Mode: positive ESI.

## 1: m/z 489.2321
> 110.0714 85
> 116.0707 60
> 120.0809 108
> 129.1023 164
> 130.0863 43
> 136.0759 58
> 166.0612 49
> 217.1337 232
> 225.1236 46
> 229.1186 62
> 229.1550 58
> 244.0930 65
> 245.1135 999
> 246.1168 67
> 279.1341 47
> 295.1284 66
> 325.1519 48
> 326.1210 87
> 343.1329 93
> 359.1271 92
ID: Ion C22H34N4NaO7+, likely [M+Na]+ of C22H34N4O7; structure open. This ion alone may not settle the call. (p = 0.82). It comes off at 154 s.
Assigned peaks: 110.0714 C5H8N3+ | 116.0707 C5H10NO2+ | 130.0863 C6H12NO2+ | 136.0759 C8H10NO+ | 166.0612 C7H8N3O2+ | 217.1337 C13H17N2O+ | 225.1236 C11H17N2O3+ | 229.1186 C10H17N2O4+ | 229.1550 C11H21N2O3+ | 244.0930 C9H14N3O5+ | 245.1135 C10H17N2O5+ | 279.1341 C14H19N2O4+ | 295.1284 C14H19N2O5+ | 326.1210 C13H21NNaO7+

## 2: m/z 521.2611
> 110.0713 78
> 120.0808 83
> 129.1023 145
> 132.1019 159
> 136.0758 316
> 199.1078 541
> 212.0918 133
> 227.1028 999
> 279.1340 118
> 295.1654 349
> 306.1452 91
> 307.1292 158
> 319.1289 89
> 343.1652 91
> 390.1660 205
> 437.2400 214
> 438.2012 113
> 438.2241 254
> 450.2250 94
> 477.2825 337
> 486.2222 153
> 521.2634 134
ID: Ion C25H37N4O8+, likely [M+H]+ of C25H36N4O8; structure open. Likely class: Polypeptides. (p = 0.89). It comes off at 154 s.
Assigned peaks: 110.0713 C5H8N3+ | 132.1019 C6H14NO2+ | 136.0758 C8H10NO+ | 199.1078 C9H15N2O3+ | 212.0918 C10H14NO4+ | 227.1028 C10H15N2O4+ | 279.1340 C14H19N2O4+ | 295.1654 C15H23N2O4+ | 306.1452 C15H20N3O4+ | 307.1292 C15H19N2O5+ | 319.1289 C16H19N2O5+ | 343.1652 C19H23N2O4+ | 390.1660 C19H24N3O6+ | 437.2400 C21H33N4O6+ (C4H4O2 lost) | 438.2012 C24H28N3O5+ (CH9NO3 lost) | 438.2241 C21H32N3O7+ (C4H5NO lost) | 486.2222 C25H32N3O7+ (H2O + NH3 lost) | 521.2634 C25H37N4O8+ (precursor)

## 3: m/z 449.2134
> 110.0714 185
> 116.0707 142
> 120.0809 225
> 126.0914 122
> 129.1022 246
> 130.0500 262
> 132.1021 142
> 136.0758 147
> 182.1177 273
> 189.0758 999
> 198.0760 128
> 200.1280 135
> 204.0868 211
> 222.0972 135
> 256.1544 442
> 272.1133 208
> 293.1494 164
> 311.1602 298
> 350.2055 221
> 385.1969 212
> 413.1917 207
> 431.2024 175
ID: Ion formula probably C19H33N2O10+. A better scan would help confirm this. (p = 0.74). It comes off at 154 s.
Assigned peaks: 116.0707 C5H10NO2+ | 126.0914 C7H12NO+ | 130.0500 C5H8NO3+ | 132.1021 C6H14NO2+ | 136.0758 C8H10NO+ | 182.1177 C10H16NO2+ | 189.0758 C8H13O5+ | 198.0760 C9H12NO4+ | 200.1280 C10H18NO3+ | 204.0868 C8H14NO5+ | 222.0972 C8H16NO6+ | 256.1544 C13H22NO4+ | 272.1133 C12H18NO6+ | 311.1602 C15H23N2O5+ | 385.1969 C18H29N2O7+ (CH2O2 + H2O lost) | 413.1917 C19H29N2O8+ (2 H2O lost) | 431.2024 C19H31N2O9+ (H2O lost)

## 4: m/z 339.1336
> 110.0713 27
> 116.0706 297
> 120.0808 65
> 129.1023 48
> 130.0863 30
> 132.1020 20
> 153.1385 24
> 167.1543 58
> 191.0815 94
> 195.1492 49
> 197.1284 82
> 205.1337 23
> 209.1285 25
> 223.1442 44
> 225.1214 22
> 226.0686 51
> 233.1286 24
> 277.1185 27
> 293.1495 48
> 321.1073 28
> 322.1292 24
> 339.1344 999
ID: Ion formula probably C19H19N2O4+. A better scan would help confirm this. (p = 0.73). It comes off at 155 s.
Assigned peaks: 116.0706 C5H10NO2+ | 130.0863 C6H12NO2+ | 191.0815 C10H11N2O2+ | 339.1344 C19H19N2O4+ (precursor)

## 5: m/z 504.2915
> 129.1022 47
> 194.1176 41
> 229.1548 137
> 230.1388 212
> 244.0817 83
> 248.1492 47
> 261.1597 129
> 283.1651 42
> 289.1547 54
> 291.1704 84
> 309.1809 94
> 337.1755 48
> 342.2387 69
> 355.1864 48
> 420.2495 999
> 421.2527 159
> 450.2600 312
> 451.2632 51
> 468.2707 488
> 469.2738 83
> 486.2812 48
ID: Ion formula probably C23H42N3O9+. (p = 0.56). It comes off at 156 s.
Assigned peaks: 194.1176 C11H16NO2+ | 229.1548 C11H21N2O3+ | 230.1388 C11H20NO4+ | 244.0817 C10H14NO6+ | 248.1492 C11H22NO5+ | 261.1597 C15H21N2O2+ | 283.1651 C14H23N2O4+ | 309.1809 C16H25N2O4+ | 342.2387 C17H32N3O4+ | 355.1864 C17H27N2O6+ | 420.2495 C22H34N3O5+ (CH8O4 lost) | 450.2600 C23H36N3O6+ (3 H2O lost) | 468.2707 C23H38N3O7+ (2 H2O lost) | 486.2812 C23H40N3O8+ (H2O lost)

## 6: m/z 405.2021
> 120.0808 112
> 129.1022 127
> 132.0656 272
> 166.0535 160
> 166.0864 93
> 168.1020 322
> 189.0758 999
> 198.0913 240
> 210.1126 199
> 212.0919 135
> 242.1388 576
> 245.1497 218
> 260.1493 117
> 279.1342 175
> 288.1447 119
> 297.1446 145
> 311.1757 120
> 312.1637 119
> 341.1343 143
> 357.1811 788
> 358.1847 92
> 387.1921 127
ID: Ion C21H29N2O6+, likely [M+H]+ of C21H28N2O6; structure open. (p = 0.82). It comes off at 157 s.
Assigned peaks: 132.0656 C5H10NO3+ | 166.0535 C11H6N2+• | 166.0864 C9H12NO2+ | 168.1020 C9H14NO2+ | 189.0758 C8H13O5+ | 198.0913 C13H12NO+ | 210.1126 C11H16NO3+ | 212.0919 C10H14NO4+ | 242.1388 C12H20NO4+ | 245.1497 C11H21N2O4+ | 260.1493 C12H22NO5+ | 279.1342 C14H19N2O4+ | 288.1447 C13H22NO6+ | 297.1446 C14H21N2O5+ | 311.1757 C19H23N2O2+ (C2H6O4 lost) | 357.1811 C20H25N2O4+ (CH4O2 lost) | 387.1921 C21H27N2O5+ (H2O lost)

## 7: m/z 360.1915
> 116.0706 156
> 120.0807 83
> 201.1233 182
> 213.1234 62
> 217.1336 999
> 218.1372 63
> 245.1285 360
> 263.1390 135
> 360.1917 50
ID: Probably not a sample metabolite as such: calcium adduct ion, CaC15H32N2O5+. (p = 0.52). It comes off at 157 s.

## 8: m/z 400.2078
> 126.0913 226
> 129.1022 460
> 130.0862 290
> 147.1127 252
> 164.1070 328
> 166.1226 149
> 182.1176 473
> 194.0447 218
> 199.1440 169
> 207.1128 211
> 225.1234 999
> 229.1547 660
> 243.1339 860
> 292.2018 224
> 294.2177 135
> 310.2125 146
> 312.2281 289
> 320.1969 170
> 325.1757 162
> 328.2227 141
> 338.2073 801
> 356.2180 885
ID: Ion C18H30N3O7+, likely [M+H]+ of C18H29N3O7; structure open. A better scan would help confirm this. (p = 0.82). It comes off at 157 s.
Assigned peaks: 126.0913 C7H12NO+ | 130.0862 C6H12NO2+ | 147.1127 C6H15N2O2+ | 164.1070 C10H14NO+ | 166.1226 C10H16NO+ | 182.1176 C10H16NO2+ | 194.0447 C9H8NO4+ | 199.1440 C10H19N2O2+ | 207.1128 C11H15N2O2+ | 225.1234 C11H17N2O3+ | 229.1547 C11H21N2O3+ | 243.1339 C11H19N2O4+ | 292.2018 C16H26N3O2+ | 294.2177 C16H28N3O2+ | 310.2125 C16H28N3O3+ (C2H2O4 lost) | 312.2281 C16H30N3O3+ (C2O4 lost) | 320.1969 C17H26N3O3+ (CH4O4 lost) | 325.1757 C16H25N2O5+ (C2H5NO2 lost) | 328.2227 C16H30N3O4+ (C2O3 lost) | 338.2073 C17H28N3O4+ (CH2O3 lost) | 356.2180 C17H30N3O5+ (CO2 lost)

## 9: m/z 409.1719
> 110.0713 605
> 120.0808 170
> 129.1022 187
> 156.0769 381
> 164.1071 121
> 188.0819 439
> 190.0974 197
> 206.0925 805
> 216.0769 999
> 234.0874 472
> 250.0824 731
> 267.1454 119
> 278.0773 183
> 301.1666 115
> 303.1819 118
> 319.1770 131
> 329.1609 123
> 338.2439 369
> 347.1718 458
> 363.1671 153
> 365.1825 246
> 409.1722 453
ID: Ion formula probably C18H25N4O7+. Possibly formed in the source. (p = 0.55). It comes off at 158 s.
Assigned peaks: 110.0713 C5H8N3+ | 156.0769 C6H10N3O2+ | 164.1071 C10H14NO+ | 188.0819 C10H10N3O+ | 190.0974 C10H12N3O+ | 206.0925 C10H12N3O2+ | 216.0769 C11H10N3O2+ | 234.0874 C11H12N3O3+ | 250.0824 C11H12N3O4+ | 267.1454 C12H19N4O3+ | 278.0773 C12H12N3O5+ | 301.1666 C16H21N4O2+ | 303.1819 C16H23N4O2+ | 319.1770 C16H23N4O3+ (C2H2O4 lost) | 347.1718 C17H23N4O4+ (CH2O3 lost) | 363.1671 C17H23N4O5+ (CH2O2 lost) | 365.1825 C17H25N4O5+ (CO2 lost) | 409.1722 C18H25N4O7+ (precursor)

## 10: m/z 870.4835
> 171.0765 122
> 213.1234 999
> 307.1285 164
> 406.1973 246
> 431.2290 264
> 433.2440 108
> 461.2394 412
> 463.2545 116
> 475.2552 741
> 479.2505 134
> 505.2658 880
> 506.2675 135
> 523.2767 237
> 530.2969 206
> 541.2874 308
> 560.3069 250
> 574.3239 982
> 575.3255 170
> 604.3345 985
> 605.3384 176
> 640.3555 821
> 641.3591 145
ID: Small ions: 171.0765 C7H11N2O3+. It comes off at 158 s.

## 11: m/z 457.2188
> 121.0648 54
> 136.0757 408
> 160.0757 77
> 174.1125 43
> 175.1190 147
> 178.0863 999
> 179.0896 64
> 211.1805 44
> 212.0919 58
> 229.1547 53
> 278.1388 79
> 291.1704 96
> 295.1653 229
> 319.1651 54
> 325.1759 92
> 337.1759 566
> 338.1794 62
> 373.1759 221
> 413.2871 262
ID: Ion C21H33N2O9+, likely [M+H]+ of C21H32N2O9; structure open. (p = 0.80). It comes off at 159 s.
Assigned peaks: 121.0648 C8H9O+ | 136.0757 C8H10NO+ | 160.0757 C10H10NO+ | 174.1125 C8H16NO3+ | 178.0863 C10H12NO2+ | 211.1805 C12H23N2O+ | 212.0919 C10H14NO4+ | 229.1547 C11H21N2O3+ | 278.1388 C15H20NO4+ | 291.1704 C16H23N2O3+ | 295.1653 C15H23N2O4+ | 319.1651 C17H23N2O4+ | 325.1759 C16H25N2O5+ | 337.1759 C17H25N2O5+ | 373.1759 C20H25N2O5+ (CH8O4 lost)

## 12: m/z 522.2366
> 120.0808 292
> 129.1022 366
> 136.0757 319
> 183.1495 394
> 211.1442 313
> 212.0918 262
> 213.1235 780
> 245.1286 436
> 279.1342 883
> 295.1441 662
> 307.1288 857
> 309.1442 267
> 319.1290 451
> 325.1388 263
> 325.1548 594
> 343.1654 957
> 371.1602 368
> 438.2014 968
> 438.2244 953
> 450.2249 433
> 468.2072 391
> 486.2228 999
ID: Small ions: 136.0757 C8H10NO+. Commonly read as 136.0757 (tyrosine immonium), though other structures fit. It comes off at 159 s.

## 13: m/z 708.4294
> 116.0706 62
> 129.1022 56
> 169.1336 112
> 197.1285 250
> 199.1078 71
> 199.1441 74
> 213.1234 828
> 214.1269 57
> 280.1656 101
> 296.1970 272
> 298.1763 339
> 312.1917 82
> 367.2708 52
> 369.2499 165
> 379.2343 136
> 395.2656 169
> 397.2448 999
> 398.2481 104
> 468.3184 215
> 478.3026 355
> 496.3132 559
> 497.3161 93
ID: [M+H]+ of C34H57N7O9; probably CC(C)C(NC(=O)C(NC(=O)C1CCCN1C(=O)C(N)C(C)O)C(C)C)C(=O)NC(C(=O)N1CCCC1C(=O)N1CCCC1C(=O)O)C(C)C or a near isomer. Likely class: Polypeptides. (p = 0.80). It comes off at 159 s.
Assigned peaks: 116.0706 C5H10NO2+ | 169.1336 C9H17N2O+ | 197.1285 C10H17N2O2+ | 199.1078 C9H15N2O3+ | 199.1441 C10H19N2O2+ | 213.1234 C10H17N2O3+ | 280.1656 C14H22N3O3+ | 296.1970 C15H26N3O3+ | 298.1763 C14H24N3O4+ | 312.1917 C15H26N3O4+ | 367.2708 C19H35N4O3+ | 496.3132 C24H42N5O6+
Possible structures for C34H57N7O9 [M+H]+ (probability): CC(C)C(NC(=O)C(NC(=O)C1CCCN1C(=O)C(N)C(C)O)C(C)C)C(=O)NC(C(=O)N1CCCC1C(=O)N1CCCC1C(=O)O)C(C)C 0.80 | other 0.20

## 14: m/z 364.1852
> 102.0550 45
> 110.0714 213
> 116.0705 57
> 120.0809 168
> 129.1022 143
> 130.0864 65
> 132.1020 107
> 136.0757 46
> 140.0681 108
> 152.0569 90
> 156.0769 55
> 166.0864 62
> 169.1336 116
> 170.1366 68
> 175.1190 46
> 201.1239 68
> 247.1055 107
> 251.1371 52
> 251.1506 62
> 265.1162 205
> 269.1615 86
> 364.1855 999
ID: Ion C16H27N3NaO5+, likely [M+Na]+ of C16H27N3O5; structure open. A better scan would help confirm this. (p = 0.79). It comes off at 163 s.
Assigned peaks: 102.0550 C4H8NO2+ | 110.0714 C5H8N3+ | 116.0705 C5H10NO2+ | 130.0864 C6H12NO2+ | 132.1020 C6H14NO2+ | 136.0757 C8H10NO+ | 140.0681 C5H11NNaO2+ | 156.0769 C6H10N3O2+ | 166.0864 C9H12NO2+ | 169.1336 C9H17N2O+ | 201.1239 C9H17N2O3+ | 247.1055 C11H16N2NaO3+ | 251.1371 C11H20N2NaO3+ | 265.1162 C11H18N2NaO4+ (C5H9NO lost) | 269.1615 C14H23NO4+• | 364.1855 C16H27N3NaO5+ (precursor)

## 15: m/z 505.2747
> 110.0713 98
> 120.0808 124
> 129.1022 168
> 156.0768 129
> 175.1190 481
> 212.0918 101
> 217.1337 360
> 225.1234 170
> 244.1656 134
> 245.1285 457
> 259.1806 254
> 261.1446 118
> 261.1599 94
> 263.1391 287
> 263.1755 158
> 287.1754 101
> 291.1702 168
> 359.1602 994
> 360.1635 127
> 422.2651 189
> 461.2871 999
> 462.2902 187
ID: Ion formula probably C24H37N6O6+. A better scan would help confirm this. (p = 0.68). It comes off at 164 s.
Assigned peaks: 110.0713 C5H8N3+ | 156.0768 C6H10N3O2+ | 175.1190 C6H15N4O2+ | 212.0918 C10H14NO4+ | 217.1337 C13H17N2O+ | 225.1234 C11H17N2O3+ | 244.1656 C11H22N3O3+ | 245.1285 C14H17N2O2+ | 259.1806 C16H23N2O+ | 261.1446 C11H21N2O5+ | 261.1599 C15H21N2O2+ | 263.1391 C14H19N2O3+ | 263.1755 C15H23N2O2+ | 287.1754 C17H23N2O2+ | 291.1702 C16H23N2O3+ | 359.1602 C19H23N2O5+ | 422.2651 C22H36N3O5+ (C2HN3O lost) | 461.2871 C23H37N6O4+ (CO2 lost)

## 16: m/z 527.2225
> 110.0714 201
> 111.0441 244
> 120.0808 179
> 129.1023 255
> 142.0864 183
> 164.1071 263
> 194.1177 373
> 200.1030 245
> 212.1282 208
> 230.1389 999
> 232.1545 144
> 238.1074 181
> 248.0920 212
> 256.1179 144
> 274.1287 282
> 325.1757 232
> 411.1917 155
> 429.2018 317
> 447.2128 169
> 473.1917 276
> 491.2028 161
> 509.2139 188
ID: Precursor loses 2 H2O to 491.2028, 3 H2O to 473.1917. Small ions: 164.1071 C10H14NO+, 142.0864 C7H12NO2+, 111.0441 C6H7O2+, 110.0714 C5H8N3+. Commonly read as 110.0714 (histidine immonium), though other structures fit. Formula candidates: C24H35N2O11+ (91% of fragment height). It comes off at 165 s.

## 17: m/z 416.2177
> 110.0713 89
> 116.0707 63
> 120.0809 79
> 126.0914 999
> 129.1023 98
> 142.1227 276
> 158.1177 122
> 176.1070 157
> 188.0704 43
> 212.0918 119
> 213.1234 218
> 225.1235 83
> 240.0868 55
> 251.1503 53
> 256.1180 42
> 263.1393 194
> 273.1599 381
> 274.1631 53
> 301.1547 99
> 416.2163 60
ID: Ion formula probably C20H31N3NaO5+. This ion alone may not settle the call. (p = 0.66). It comes off at 165 s.
Assigned peaks: 110.0713 C5H8N3+ | 116.0707 C5H10NO2+ | 126.0914 C7H12NO+ | 142.1227 C8H16NO+ | 158.1177 C8H16NO2+ | 176.1070 C11H14NO+ | 188.0704 C11H10NO2+ | 212.0918 C10H14NO4+ | 213.1234 C10H17N2O3+ | 225.1235 C11H17N2O3+ | 240.0868 C11H14NO5+ | 256.1180 C12H18NO5+ | 263.1393 C14H19N2O3+ | 273.1599 C16H21N2O2+ | 301.1547 C17H21N2O3+ | 416.2163 C20H31N3NaO5+ (precursor)

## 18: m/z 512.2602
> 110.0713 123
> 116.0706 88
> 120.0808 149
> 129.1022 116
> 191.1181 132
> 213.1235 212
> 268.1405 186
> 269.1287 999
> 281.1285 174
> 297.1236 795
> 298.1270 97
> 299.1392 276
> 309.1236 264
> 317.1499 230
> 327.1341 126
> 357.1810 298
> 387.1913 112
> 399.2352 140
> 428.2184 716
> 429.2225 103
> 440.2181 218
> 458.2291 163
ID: Precursor loses 3 H2O to 458.2291. Small ions: 116.0706 C5H10NO2+, 110.0713 C5H8N3+. It comes off at 166 s.

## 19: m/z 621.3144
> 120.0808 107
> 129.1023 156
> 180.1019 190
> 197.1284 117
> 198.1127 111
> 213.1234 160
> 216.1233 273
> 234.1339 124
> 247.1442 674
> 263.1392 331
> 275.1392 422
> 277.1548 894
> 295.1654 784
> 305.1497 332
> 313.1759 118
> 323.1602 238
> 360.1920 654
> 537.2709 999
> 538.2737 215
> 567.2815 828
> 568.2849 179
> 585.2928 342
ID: Precursor loses 2 H2O to 585.2928, 3 H2O to 567.2815. It comes off at 167 s.

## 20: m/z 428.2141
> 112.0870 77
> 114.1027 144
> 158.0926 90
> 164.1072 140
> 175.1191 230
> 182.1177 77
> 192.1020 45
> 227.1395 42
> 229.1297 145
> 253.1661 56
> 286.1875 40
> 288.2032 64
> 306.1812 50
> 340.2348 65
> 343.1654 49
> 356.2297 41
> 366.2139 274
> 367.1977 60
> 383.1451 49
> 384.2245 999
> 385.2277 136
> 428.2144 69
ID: Precursor loses CO2 to 384.2245. Small ions: 164.1072 C10H14NO+, 158.0926 C6H12N3O2+, 114.1027 C5H12N3+, 112.0870 C5H10N3+. Formula candidates: C18H30N5O7+ (94% of fragment height). It comes off at 167 s.

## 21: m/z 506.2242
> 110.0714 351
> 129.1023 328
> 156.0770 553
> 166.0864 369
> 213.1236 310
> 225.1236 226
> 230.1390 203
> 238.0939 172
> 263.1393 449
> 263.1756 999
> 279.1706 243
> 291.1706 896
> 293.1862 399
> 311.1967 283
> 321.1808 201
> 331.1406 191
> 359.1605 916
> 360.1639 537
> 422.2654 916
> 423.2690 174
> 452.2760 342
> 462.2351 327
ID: Ion C23H32N5O8+, likely [M+H]+ of C23H31N5O8; structure open. A better scan would help confirm this. (p = 0.82). It comes off at 167 s.
Assigned peaks: 110.0714 C5H8N3+ | 156.0770 C6H10N3O2+ | 166.0864 C9H12NO2+ | 213.1236 C10H17N2O3+ | 225.1236 C11H17N2O3+ | 230.1390 C11H20NO4+ | 238.0939 C9H12N5O3+ | 263.1393 C14H19N2O3+ | 263.1756 C15H23N2O2+ | 279.1706 C15H23N2O3+ | 291.1706 C16H23N2O3+ | 293.1862 C16H25N2O3+ | 311.1967 C16H27N2O4+ | 321.1808 C17H25N2O4+ | 331.1406 C16H19N4O4+ | 359.1605 C19H23N2O5+ | 360.1639 C14H24N4O7+• | 462.2351 C22H32N5O6+ (CO2 lost)
Possible structures for C23H31N5O8 [M+H]+ (probability): CC(=O)NC(CO)C(=O)NC(CC(N)=O)C(=O)N1CCCC1C(=O)NC(Cc1ccccc1)C(=O)O (in silico) 0.13 | other 0.87

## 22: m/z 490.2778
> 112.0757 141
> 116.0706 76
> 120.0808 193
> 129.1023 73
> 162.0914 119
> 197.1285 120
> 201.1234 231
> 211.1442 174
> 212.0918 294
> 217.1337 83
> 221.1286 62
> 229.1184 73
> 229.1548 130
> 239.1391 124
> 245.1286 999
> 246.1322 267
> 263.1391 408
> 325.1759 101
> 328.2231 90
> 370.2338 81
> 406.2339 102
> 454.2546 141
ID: Ion formula probably C22H40N3O9+. A better scan would help confirm this. (p = 0.59). It comes off at 170 s.
Assigned peaks: 112.0757 C6H10NO+ | 116.0706 C5H10NO2+ | 162.0914 C10H12NO+ | 197.1285 C10H17N2O2+ | 201.1234 C9H17N2O3+ | 211.1442 C11H19N2O2+ | 212.0918 C10H14NO4+ | 217.1337 C13H17N2O+ | 221.1286 C12H17N2O2+ | 229.1184 C10H17N2O4+ | 229.1548 C11H21N2O3+ | 239.1391 C12H19N2O3+ | 245.1286 C14H17N2O2+ | 263.1391 C14H19N2O3+ | 325.1759 C16H25N2O5+ | 328.2231 C16H30N3O4+ | 370.2338 C18H32N3O5+ | 406.2339 C21H32N3O5+ (CH8O4 lost) | 454.2546 C22H36N3O7+ (2 H2O lost)

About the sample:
Species: Bacillus sp. YR335
Mass spectrometer: Q Exactive
Study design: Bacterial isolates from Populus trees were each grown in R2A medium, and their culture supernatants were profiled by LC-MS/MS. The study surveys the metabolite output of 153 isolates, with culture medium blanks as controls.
Strain: Bacillus sp. YR335
Medium: R2A
Method: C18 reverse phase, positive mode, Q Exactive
Extract: methanol-water (1:1)
Material: culture supernatant
Data set: Populus trees 153 microbial isolates
Repository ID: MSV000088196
